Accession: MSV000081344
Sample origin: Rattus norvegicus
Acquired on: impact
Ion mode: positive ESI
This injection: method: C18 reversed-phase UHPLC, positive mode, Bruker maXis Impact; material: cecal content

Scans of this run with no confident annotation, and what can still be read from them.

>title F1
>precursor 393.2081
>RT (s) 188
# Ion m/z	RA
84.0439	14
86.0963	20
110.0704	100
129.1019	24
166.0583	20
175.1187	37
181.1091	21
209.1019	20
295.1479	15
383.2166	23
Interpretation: Low-mass fragments fit 129.1019 C6H13N2O+, 110.0704 C5H8N3+, 86.0963 C5H12N+, 84.0439 C4H6NO+.

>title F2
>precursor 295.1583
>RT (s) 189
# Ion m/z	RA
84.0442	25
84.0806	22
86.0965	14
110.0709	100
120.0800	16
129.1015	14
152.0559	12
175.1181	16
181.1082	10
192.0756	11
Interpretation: Low-mass fragments fit 120.0800 C8H10N+, 110.0709 C5H8N3+, 86.0965 C5H12N+, 84.0806 C5H10N+, 84.0442 C4H6NO+.

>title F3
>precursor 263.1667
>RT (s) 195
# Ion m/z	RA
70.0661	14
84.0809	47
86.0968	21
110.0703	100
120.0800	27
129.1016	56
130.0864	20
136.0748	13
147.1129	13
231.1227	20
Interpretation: No annotation.

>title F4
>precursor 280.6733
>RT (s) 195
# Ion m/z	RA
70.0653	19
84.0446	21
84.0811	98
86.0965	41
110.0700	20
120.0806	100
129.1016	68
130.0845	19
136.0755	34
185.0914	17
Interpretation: Low-mass fragments fit 70.0653 C4H8N+.

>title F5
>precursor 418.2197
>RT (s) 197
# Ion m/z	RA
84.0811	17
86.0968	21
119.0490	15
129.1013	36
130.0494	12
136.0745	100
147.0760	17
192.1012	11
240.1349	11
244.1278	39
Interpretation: Low-mass fragments fit 147.0760 C5H11N2O3+, 130.0494 C5H8NO3+, 86.0968 C5H12N+, 84.0811 C5H10N+.

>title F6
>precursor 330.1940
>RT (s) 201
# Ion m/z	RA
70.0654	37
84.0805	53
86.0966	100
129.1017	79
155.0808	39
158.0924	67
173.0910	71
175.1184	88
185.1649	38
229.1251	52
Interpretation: Low-mass fragments fit 86.0966 C5H12N+, 84.0805 C5H10N+, 70.0654 C4H8N+.

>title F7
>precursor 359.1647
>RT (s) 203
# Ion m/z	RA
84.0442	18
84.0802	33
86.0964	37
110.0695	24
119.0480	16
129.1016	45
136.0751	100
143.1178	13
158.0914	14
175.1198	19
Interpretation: Low-mass fragments fit 158.0914 C6H12N3O2+, 143.1178 C7H15N2O+, 86.0964 C5H12N+, 84.0802 C5H10N+, 84.0442 C4H6NO+.

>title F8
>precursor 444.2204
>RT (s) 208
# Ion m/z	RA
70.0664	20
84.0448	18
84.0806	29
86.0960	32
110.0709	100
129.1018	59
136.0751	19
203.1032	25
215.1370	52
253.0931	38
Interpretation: Low-mass fragments fit 136.0751 C8H10NO+, 129.1018 C6H13N2O+, 110.0709 C5H8N3+, 86.0960 C5H12N+, 84.0806 C5H10N+, 84.0448 C4H6NO+.
